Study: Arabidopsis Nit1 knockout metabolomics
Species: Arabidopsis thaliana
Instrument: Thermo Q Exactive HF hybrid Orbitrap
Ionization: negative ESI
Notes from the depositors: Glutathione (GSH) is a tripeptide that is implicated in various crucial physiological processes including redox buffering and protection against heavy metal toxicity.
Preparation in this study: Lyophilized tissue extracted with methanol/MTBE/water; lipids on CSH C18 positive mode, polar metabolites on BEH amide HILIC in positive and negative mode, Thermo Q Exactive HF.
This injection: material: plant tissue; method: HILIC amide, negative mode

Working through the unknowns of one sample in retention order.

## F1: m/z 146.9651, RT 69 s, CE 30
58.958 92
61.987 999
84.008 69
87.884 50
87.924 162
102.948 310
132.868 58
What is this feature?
Likely inorganic or metal-containing ion. A better scan would help confirm this. The spectrum may be mixed.

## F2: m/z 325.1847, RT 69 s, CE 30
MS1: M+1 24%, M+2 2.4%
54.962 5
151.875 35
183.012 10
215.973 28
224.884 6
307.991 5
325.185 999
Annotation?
The ion is C18H29O3S-. A better scan would help confirm this.

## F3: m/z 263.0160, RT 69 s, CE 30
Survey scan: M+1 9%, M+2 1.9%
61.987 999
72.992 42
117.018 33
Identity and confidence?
Likely inorganic or metal-containing ion. A better scan would help confirm this.

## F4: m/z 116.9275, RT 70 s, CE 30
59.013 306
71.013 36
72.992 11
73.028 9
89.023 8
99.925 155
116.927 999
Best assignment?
No annotation. The spectrum may be mixed.

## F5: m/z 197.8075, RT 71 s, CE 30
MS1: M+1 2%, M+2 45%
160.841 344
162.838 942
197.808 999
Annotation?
Likely inorganic or metal-containing ion. A better scan would help confirm this.

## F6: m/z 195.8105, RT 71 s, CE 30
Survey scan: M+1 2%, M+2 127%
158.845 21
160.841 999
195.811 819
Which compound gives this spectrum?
Likely inorganic or metal-containing ion.

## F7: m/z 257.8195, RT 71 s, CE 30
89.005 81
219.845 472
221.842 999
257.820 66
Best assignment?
Likely inorganic or metal-containing ion. A better scan would help confirm this.

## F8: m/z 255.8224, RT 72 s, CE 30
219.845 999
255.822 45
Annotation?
Likely inorganic or metal-containing ion. A better scan would help confirm this.

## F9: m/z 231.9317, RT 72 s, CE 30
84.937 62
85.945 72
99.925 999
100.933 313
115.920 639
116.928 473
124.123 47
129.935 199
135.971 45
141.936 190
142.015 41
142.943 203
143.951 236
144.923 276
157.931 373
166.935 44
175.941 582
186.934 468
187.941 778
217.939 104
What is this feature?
Likely inorganic or metal-containing ion.

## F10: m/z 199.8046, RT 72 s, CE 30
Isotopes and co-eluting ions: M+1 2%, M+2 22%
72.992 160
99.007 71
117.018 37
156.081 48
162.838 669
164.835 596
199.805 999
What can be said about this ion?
Likely inorganic or metal-containing ion.

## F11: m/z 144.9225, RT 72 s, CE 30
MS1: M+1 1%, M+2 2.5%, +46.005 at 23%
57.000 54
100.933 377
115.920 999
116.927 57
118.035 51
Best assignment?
Likely inorganic or metal-containing ion.

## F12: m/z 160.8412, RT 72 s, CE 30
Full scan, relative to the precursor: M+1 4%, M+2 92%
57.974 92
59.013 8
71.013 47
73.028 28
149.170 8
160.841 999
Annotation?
Likely inorganic or metal-containing ion. A better scan would help confirm this.

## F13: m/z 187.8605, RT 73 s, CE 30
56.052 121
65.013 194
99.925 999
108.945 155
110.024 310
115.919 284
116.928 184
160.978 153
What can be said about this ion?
Likely inorganic or metal-containing ion. The spectrum may be mixed.

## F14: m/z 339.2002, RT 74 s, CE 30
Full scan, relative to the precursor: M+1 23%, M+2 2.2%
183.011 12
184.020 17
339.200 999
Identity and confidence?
Likely formula C19H32O3S ([M-H]-, ion C19H31O3S-).
Annotated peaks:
  183.011 C8H7O3S-
  339.200 C19H31O3S- precursor

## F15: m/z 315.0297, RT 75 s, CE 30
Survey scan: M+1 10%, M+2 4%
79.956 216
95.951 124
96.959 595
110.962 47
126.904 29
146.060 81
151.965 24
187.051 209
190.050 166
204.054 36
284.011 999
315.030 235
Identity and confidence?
Best ion formula, uncertain: C11H11N2O7S-.
Annotated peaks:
  96.959 HO4S-
  146.060 C9H8NO-
  187.051 C10H7N2O2-
  190.050 C10H8NO3-
  315.030 C11H11N2O7S- precursor

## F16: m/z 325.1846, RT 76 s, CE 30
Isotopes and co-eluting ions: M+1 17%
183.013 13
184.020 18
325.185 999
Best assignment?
[M-H]- of C18H30O3S; a weak lead is 4-dodecan-2-ylbenzenesulfonic acid, CCCCCCCCCCC(C)c1ccc(S(=O)(=O)O)cc1 or something close to it.
Structure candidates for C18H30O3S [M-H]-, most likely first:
  4-dodecan-2-ylbenzenesulfonic acid, CCCCCCCCCCC(C)c1ccc(S(=O)(=O)O)cc1: 0.38
  4-dodecan-3-ylbenzenesulfonic acid, CCCCCCCCCC(CC)c1ccc(S(=O)(=O)O)cc1: 0.10
  none of these: 0.52

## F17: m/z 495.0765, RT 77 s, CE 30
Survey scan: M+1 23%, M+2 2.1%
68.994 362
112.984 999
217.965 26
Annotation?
Likely inorganic or metal-containing ion.

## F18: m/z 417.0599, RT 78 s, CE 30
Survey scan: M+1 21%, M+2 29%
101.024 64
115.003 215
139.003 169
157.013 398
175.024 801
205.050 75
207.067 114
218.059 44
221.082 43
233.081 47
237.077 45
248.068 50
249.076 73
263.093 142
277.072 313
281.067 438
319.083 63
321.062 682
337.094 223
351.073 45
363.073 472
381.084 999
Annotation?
The ion is C17H18ClO10-. This ion alone may not settle the call.

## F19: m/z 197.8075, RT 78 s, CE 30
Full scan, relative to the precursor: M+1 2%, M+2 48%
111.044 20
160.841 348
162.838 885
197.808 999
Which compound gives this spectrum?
Likely inorganic or metal-containing ion. A better scan would help confirm this.

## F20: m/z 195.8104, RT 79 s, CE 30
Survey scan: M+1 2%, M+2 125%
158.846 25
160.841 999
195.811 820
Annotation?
Likely inorganic or metal-containing ion.

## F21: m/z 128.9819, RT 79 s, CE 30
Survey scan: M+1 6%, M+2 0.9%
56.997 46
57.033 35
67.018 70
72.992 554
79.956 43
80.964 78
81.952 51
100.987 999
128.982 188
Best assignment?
Likely formula C4H2O5 ([M-H]-, ion C4HO5-).
Annotated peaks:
  56.997 C2HO2- (loss of C2O3)
  72.992 C2HO3- (loss of C2O2)
  100.987 C3HO4- (loss of CO)
  128.982 C4HO5- precursor

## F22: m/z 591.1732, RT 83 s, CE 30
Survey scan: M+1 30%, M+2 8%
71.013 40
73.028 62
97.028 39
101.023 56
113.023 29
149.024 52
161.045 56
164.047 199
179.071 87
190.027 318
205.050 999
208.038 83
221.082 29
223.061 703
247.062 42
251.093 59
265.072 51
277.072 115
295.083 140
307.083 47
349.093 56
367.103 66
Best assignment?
Likely Disinapoyl Hexoside, COc1cc(C=CC(=O)OC2OC(CO)C(O)C(O)C2OC(=O)C=Cc2cc(OC)c(O)c(OC)c2)cc(OC)c1O or a close isomer (C28H32O14, [M-H]-).
Structure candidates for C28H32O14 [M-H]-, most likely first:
  Disinapoyl Hexoside, COc1cc(C=CC(=O)OC2OC(CO)C(O)C(O)C2OC(=O)C=Cc2cc(OC)c(O)c(OC)c2)cc(OC)c1O: 0.26
  none of these: 0.74
Annotated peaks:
  73.028 C3H5O2-
  101.023 C4H5O3-
  149.024 C8H5O3-
  161.045 C6H9O5-
  179.071 C10H11O3-
  205.050 C11H9O4-
  223.061 C11H11O5-
  251.093 C13H15O5-
  277.072 C14H13O6-
  295.083 C14H15O7-
  307.083 C8H19O12-
